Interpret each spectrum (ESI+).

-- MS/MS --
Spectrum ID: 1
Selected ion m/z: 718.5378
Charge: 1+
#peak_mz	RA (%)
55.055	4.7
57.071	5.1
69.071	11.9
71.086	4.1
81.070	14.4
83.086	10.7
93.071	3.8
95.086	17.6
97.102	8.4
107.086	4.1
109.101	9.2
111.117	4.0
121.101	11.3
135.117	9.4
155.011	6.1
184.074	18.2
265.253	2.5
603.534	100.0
The ion is C39H77NO8P+. Eluted at 12.5 min.

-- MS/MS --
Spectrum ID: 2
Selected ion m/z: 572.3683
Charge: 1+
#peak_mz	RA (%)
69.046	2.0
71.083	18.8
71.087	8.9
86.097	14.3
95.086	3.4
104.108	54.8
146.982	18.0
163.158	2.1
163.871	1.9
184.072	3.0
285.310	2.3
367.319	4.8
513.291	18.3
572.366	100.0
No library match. No confident formula. Small ions: 104.108 C5H14NO+, 95.086 C7H11+, 86.097 C5H12N+. Eluted at 12.8 min.

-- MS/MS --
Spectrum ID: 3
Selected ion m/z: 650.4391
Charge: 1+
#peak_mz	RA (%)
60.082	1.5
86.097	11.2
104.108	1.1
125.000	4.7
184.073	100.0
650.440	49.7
A weak lead: PC 25:1;O, C33H65NO9P, [M]+. Estimated probability 0.60. Eluted at 12.4 min.
Annotated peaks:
  m/z 86.097 C5H12N+
  m/z 125.000 C2H6O4P+
  m/z 650.440 C33H65NO9P+ (precursor)

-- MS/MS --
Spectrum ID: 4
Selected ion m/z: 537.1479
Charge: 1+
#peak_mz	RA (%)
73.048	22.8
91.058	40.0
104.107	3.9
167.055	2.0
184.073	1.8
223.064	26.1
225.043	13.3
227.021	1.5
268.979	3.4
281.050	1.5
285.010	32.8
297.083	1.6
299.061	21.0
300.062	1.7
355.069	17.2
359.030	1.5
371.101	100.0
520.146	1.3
Likely siloxane background ion. Estimated probability 0.95. Eluted at 12.6 min.

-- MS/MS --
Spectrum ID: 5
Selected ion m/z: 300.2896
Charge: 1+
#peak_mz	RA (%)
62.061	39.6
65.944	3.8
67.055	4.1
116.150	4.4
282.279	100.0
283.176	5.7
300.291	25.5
The ion is C18H38NO2+. Eluted at 12.9 min.

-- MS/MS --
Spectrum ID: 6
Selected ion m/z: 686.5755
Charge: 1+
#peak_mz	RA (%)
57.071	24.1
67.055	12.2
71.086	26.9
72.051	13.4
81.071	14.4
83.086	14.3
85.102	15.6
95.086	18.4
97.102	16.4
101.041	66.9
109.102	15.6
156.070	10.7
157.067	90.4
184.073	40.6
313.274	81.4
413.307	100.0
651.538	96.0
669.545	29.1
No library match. No confident formula. Small ions: 109.102 C8H13+, 97.102 C7H13+, 95.086 C7H11+, 85.102 C6H13+, 83.086 C6H11+, 81.071 C6H9+, 71.086 C5H11+, 67.055 C5H7+. Eluted at 12.7 min.

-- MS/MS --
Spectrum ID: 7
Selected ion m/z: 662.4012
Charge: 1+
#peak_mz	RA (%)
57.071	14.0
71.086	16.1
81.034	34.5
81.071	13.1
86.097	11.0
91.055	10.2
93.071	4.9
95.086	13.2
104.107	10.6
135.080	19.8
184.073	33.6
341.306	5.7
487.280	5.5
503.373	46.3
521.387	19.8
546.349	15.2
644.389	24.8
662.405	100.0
Ion formula probably C33H61NO10P+. Class: Glycerophospholipids. Estimated probability 0.82. Eluted at 12.6 min.
Annotated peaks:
  m/z 57.071 C4H9+
  m/z 71.086 C5H11+
  m/z 81.034 C5H5O+
  m/z 81.071 C6H9+
  m/z 86.097 C5H12N+
  m/z 91.055 C7H7+
  m/z 93.071 C7H9+
  m/z 95.086 C7H11+
  m/z 104.107 C5H14NO+
  m/z 135.080 C9H11O+
  m/z 341.306 C21H41O3+
  m/z 503.373 C31H51O5+
  m/z 521.387 C31H53O6+
  m/z 546.349 C32H51O5P+•
  m/z 662.405 C33H61NO10P+ (precursor)

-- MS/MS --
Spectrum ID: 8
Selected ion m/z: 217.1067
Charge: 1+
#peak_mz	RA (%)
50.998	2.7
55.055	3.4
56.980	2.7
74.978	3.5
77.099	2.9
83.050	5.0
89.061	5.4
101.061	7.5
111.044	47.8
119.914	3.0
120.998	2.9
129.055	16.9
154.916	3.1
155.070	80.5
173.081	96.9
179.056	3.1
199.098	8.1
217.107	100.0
Tentatively Lactone G (AA-DEG), O=C1CCCCC(=O)OCCOCCO1 (C10H16O5, [M+H]+). Estimated probability 0.61. Eluted at 12.5 min.
Chance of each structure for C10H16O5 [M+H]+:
  Lactone G (AA-DEG), O=C1CCCCC(=O)OCCOCCO1: 0.61
  something else: 0.39
Annotated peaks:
  m/z 83.050 C5H7O+
  m/z 89.061 C4H9O2+
  m/z 101.061 C5H9O2+
  m/z 111.044 C6H7O2+
  m/z 129.055 C6H9O3+
  m/z 155.070 C8H11O3+
  m/z 173.081 C8H13O4+
  m/z 199.098 C10H15O4+
  m/z 217.107 C10H17O5+ (precursor)

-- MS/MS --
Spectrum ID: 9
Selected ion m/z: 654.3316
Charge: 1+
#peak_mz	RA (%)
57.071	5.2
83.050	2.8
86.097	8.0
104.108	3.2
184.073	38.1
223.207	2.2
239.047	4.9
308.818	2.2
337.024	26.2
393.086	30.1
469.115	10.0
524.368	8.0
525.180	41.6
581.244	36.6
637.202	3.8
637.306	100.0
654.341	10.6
Ion formula probably C33H54NO8P2+. Estimated probability 0.81. Eluted at 12.5 min.
Annotated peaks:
  m/z 57.071 C4H9+
  m/z 239.047 C11H12O4P+
  m/z 337.024 C11H15O8P2+
  m/z 393.086 C15H23O8P2+
  m/z 525.180 C25H35O8P2+
  m/z 581.244 C29H43O8P2+
  m/z 637.306 C33H51O8P2+
  m/z 654.341 C33H54NO8P2+ (precursor)

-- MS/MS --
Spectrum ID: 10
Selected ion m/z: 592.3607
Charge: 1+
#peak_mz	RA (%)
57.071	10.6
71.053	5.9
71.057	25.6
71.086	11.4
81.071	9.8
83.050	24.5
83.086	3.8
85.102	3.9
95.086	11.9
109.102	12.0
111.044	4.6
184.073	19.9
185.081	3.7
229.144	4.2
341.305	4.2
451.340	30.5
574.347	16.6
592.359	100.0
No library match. No confident formula. Small ions: 111.044 C6H7O2+, 109.102 C8H13+, 95.086 C7H11+, 85.102 C6H13+, 83.086 C6H11+, 83.050 C5H7O+, 81.071 C6H9+, 71.086 C5H11+, 57.071 C4H9+. Eluted at 12.8 min.

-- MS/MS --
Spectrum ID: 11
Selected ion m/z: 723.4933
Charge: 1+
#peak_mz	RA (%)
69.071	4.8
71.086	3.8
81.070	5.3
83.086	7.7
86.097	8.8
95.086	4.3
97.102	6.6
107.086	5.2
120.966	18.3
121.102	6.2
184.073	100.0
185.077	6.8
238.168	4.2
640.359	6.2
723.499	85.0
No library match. Candidate ion formulas, none certain: C43H67N2O7+ (score 0.14, explains 84%). Small ions: 121.102 C9H13+, 107.086 C8H11+, 97.102 C7H13+, 86.097 C5H12N+, 83.086 C6H11+, 81.070 C6H9+. Eluted at 12.4 min.

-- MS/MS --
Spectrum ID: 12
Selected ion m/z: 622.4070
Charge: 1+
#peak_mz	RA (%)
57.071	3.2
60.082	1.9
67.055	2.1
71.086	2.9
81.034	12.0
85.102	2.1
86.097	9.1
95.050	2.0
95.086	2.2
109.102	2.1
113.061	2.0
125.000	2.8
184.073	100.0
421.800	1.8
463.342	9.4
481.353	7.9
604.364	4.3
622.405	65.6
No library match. Candidate ion formulas, none certain: C31H61NO9P+ (score 0.71, explains 92%). The first would be C31H60NO9P as [M+H]+. If C31H61NO9P+: fragment formulas: 481.353 C28H49O6+, 463.342 C28H47O5+, 86.097 C5H12N+, 81.034 C5H5O+. Eluted at 12.8 min.

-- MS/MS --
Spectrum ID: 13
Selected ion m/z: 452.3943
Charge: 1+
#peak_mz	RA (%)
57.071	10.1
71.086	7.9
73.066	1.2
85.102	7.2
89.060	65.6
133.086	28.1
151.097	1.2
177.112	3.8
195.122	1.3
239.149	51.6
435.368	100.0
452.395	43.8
Tentatively CCCCCCCCCCCCCCOCCOCCOCCOCCOCCO or a related isomer (C24H50O6, [M+NH4]+). Class: Organooxygen compounds. Estimated probability 0.53. Eluted at 12.4 min.
Chance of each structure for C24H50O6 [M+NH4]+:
  CCCCCCCCCCCCCCOCCOCCOCCOCCOCCO: 0.53
  something else: 0.47
Annotated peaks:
  m/z 57.071 C4H9+
  m/z 71.086 C5H11+
  m/z 85.102 C6H13+
  m/z 239.149 C10H23O6+
  m/z 435.368 C24H51O6+
  m/z 452.395 C24H54NO6+ (precursor)

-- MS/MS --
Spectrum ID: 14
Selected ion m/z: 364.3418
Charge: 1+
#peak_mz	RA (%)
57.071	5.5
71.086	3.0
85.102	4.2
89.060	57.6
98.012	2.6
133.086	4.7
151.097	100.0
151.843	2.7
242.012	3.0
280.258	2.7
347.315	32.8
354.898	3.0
Tentatively 2-[2-(2-tetradecoxyethoxy)ethoxy]ethanol, CCCCCCCCCCCCCCOCCOCCOCCO or a related isomer (C20H42O4, [M+NH4]+). Estimated probability 0.59. Eluted at 12.6 min.
Chance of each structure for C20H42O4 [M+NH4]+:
  2-[2-(2-tetradecoxyethoxy)ethoxy]ethanol, CCCCCCCCCCCCCCOCCOCCOCCO: 0.59
  something else: 0.41
Annotated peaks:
  m/z 57.071 C4H9+
  m/z 85.102 C6H13+
  m/z 151.097 C6H15O4+

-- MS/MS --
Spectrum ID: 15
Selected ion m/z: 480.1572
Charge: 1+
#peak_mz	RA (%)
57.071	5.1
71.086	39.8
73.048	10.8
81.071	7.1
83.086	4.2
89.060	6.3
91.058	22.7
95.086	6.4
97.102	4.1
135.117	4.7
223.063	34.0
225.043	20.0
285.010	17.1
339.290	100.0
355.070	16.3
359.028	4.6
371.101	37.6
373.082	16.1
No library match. No confident formula. Small ions: 95.086 C7H11+, 89.060 C4H9O2+, 81.071 C6H9+, 71.086 C5H11+. Eluted at 12.4 min.

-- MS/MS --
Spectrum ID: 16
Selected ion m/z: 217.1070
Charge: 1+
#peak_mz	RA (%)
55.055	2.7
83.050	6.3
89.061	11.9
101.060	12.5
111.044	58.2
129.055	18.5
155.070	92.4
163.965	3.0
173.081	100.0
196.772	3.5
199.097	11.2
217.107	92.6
Tentatively Lactone G (AA-DEG), O=C1CCCCC(=O)OCCOCCO1 (C10H16O5, [M+H]+). Estimated probability 0.62. Eluted at 12.9 min.
Chance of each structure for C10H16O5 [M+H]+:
  Lactone G (AA-DEG), O=C1CCCCC(=O)OCCOCCO1: 0.62
  something else: 0.38
Annotated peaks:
  m/z 83.050 C5H7O+
  m/z 89.061 C4H9O2+
  m/z 101.060 C5H9O2+
  m/z 111.044 C6H7O2+
  m/z 129.055 C6H9O3+
  m/z 155.070 C8H11O3+
  m/z 173.081 C8H13O4+
  m/z 199.097 C10H15O4+
  m/z 217.107 C10H17O5+ (precursor)

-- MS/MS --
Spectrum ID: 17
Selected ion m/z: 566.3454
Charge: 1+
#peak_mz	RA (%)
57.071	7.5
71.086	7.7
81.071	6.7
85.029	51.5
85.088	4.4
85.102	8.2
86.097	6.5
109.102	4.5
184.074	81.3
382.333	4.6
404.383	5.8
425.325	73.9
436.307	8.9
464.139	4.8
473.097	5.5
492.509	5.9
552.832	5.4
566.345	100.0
The ion is C27H53NO9P+. Class: Glycerophospholipids. A better scan would help confirm this. Estimated probability 0.92. Eluted at 12.5 min.
Annotated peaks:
  m/z 57.071 C4H9+
  m/z 71.086 C5H11+
  m/z 81.071 C6H9+
  m/z 85.029 C4H5O2+
  m/z 85.102 C6H13+
  m/z 86.097 C5H12N+
  m/z 109.102 C8H13+
  m/z 382.333 C23H44NO3+
  m/z 436.307 C25H42NO5+
  m/z 566.345 C27H53NO9P+ (precursor)

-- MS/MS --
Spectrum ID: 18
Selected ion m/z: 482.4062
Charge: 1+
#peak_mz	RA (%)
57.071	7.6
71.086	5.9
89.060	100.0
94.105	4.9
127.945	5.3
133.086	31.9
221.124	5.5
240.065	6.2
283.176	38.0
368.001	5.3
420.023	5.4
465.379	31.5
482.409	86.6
Ion C25H56NO7+, likely [M+NH4]+ of C25H52O7; structure open. Estimated probability 0.88. Eluted at 12.3 min.
Chance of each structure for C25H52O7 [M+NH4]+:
  CCCCCCCCCCCCCOCCOCCOCCOCCOCCOCCO: 0.28
  CCCCCCCCCCCC(C)OCCOCCOCCOCCOCCOCCO (in silico): 0.06
  something else: 0.66
Annotated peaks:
  m/z 57.071 C4H9+
  m/z 71.086 C5H11+
  m/z 283.176 C12H27O7+
  m/z 465.379 C25H53O7+
  m/z 482.409 C25H56NO7+ (precursor)

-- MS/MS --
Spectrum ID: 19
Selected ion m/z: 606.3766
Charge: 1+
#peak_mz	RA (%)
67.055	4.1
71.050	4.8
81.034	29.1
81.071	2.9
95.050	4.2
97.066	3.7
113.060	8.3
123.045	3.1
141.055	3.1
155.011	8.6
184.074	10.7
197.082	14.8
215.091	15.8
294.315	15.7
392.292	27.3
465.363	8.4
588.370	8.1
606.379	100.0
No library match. No confident formula. Mass differences fit H2O to 588.370. Small ions: 141.055 C7H9O3+, 123.045 C7H7O2+, 113.060 C6H9O2+, 97.066 C6H9O+, 95.050 C6H7O+, 81.034 C5H5O+, 71.050 C4H7O+, 67.055 C5H7+. Eluted at 12.8 min.

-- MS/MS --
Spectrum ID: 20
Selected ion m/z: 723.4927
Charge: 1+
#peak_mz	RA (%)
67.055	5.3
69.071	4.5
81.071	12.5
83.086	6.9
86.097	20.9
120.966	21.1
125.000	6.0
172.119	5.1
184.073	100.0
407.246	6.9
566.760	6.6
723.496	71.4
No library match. No confident formula. Small ions: 86.097 C5H12N+, 83.086 C6H11+, 81.071 C6H9+. Eluted at 12.8 min.

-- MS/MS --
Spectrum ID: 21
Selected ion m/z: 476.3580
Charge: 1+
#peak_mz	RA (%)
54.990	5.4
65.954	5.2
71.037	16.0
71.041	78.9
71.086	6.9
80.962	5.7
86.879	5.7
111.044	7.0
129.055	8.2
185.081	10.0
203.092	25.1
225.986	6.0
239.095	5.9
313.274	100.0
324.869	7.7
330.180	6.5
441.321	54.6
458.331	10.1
Ion formula probably C25H50NO7+. Eluted at 12.8 min.
Annotated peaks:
  m/z 71.086 C5H11+
  m/z 111.044 C6H7O2+
  m/z 129.055 C6H9O3+
  m/z 185.081 C9H13O4+
  m/z 203.092 C9H15O5+
  m/z 313.274 C19H37O3+

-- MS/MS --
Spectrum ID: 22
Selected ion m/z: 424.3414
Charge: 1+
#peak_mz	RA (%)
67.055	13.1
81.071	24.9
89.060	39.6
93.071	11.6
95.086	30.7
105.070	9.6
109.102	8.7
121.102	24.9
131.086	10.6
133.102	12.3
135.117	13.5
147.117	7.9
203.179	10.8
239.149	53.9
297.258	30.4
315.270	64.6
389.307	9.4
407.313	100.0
Ion formula probably C25H46NO4+. Estimated probability 0.66. Eluted at 12.8 min.
Annotated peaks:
  m/z 67.055 C5H7+
  m/z 81.071 C6H9+
  m/z 93.071 C7H9+
  m/z 95.086 C7H11+
  m/z 105.070 C8H9+
  m/z 109.102 C8H13+
  m/z 121.102 C9H13+
  m/z 131.086 C10H11+
  m/z 133.102 C10H13+
  m/z 135.117 C10H15+
  m/z 147.117 C11H15+
  m/z 297.258 C22H33+
  m/z 315.270 C22H35O+
  m/z 389.307 C25H41O3+

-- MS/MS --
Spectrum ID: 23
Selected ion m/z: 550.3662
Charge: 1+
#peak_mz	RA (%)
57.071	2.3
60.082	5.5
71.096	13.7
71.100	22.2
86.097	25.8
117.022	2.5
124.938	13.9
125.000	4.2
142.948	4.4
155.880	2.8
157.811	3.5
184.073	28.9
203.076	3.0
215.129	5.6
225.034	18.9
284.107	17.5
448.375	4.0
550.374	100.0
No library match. No confident formula. Small ions: 86.097 C5H12N+, 60.082 C3H10N+, 57.071 C4H9+. Eluted at 12.3 min.

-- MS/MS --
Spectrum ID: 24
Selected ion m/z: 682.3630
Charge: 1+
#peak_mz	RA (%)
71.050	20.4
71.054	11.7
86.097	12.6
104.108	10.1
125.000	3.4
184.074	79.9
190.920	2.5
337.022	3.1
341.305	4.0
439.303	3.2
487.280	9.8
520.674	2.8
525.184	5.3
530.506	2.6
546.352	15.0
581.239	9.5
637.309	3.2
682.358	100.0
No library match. No confident formula. Small ions: 104.108 C5H14NO+, 86.097 C5H12N+, 71.050 C4H7O+. Eluted at 12.5 min.

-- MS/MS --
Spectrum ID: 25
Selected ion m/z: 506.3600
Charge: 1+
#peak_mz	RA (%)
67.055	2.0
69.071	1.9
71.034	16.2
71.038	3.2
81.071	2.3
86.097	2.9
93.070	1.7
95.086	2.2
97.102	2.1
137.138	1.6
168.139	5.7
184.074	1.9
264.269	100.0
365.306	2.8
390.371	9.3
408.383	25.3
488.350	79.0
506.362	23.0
Probably CerP 26:1;O2, C26H52NO6P, as [M+H]+. Eluted at 12.3 min.

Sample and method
Species: Mus musculus
Instrument: Q Exactive
Material: whole brain
Method: reverse phase LC, Q Exactive, positive mode
Extract: chloroform lipid extract, 3x diluted
Genotype: wild type
Project: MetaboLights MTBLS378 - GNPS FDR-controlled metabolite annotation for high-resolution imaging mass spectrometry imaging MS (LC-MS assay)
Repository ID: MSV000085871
